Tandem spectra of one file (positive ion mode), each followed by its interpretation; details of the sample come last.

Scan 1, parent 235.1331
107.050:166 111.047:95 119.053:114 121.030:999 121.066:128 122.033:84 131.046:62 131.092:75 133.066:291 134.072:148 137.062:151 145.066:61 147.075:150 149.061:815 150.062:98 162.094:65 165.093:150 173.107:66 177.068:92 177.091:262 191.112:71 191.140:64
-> The ion is C14H19O3+. A better scan would help confirm this. Much of the strong signal is not assigned to this ion. Eluted at 299 s.

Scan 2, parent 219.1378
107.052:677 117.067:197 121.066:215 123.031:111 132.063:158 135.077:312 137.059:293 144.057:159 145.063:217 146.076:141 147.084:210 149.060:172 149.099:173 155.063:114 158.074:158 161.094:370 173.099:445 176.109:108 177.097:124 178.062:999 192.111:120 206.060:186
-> The ion is C14H19O2+. Much of the strong signal is not assigned to this ion. Eluted at 302 s.

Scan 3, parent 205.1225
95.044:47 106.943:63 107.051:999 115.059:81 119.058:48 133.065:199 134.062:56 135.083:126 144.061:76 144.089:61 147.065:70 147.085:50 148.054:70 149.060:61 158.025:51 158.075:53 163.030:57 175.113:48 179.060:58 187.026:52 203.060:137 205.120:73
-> Ion formula probably C13H17O2+. A better scan would help confirm this. Much of the strong signal is not assigned to this ion. Eluted at 318 s.

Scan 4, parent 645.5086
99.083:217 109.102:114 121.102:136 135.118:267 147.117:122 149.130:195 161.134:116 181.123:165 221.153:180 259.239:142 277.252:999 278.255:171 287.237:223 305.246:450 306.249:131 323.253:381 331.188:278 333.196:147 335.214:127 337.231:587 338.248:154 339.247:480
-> The ion is C40H69O6+. A better scan would help confirm this. Eluted at 345 s.

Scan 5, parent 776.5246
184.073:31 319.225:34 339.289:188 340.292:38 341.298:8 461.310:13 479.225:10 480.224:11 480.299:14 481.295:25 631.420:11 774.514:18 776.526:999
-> Tentatively Hypocrin NPDG C, CCCCCCCC(=O)NC(C)(C)C(=O)NCC(=O)NC(CC(C)C)C(=O)NC(C)(C)C(=O)NCC(=O)NC(C(=O)NC(CO)CC(C)C)C(C)CC or a related isomer (C38H71N7O8, [M+Na]+). Another ion of the same compound would help confirm this. Confidence 0.51. Eluted at 360 s.
Peak assignments: 776.526: C38H71N7NaO8+ precursor; 479.225: C19H32N6NaO7+

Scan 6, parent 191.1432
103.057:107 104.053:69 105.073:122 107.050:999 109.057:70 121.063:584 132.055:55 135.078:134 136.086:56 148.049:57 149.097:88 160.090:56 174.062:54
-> Ion formula probably C13H19O+. The call may need more than this one scan. Confidence 0.84. Eluted at 378 s.
Peak assignments: 107.050: C7H7O+ (loss of C6H12)

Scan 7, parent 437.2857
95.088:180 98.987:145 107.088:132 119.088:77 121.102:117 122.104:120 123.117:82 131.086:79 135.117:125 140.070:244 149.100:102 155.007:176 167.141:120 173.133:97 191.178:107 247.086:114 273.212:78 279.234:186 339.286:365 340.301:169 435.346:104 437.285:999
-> Fragments with one fitting formula: 173.133 C13H17+, 135.117 C10H15+, 131.086 C10H11+, 123.117 C9H15+, 121.102 C9H13+. Eluted at 388 s.

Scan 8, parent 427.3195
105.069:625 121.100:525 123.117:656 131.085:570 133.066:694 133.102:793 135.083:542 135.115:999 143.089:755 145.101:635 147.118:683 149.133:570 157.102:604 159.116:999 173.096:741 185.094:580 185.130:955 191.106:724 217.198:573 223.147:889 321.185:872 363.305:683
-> Ion formula probably C28H43O3+. Eluted at 399 s.

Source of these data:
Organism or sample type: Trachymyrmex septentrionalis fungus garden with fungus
MS platform: maXis
Run details: strain: JKS1884; extract: dichloromethane-methanol 2:1; method: C18 reverse phase, ESI positive, maXis Q-TOF; material: fungus garden
Project: 3D Trachymyrmex septentrionalis fungus garden colonized with JKS1884 - deconstruction
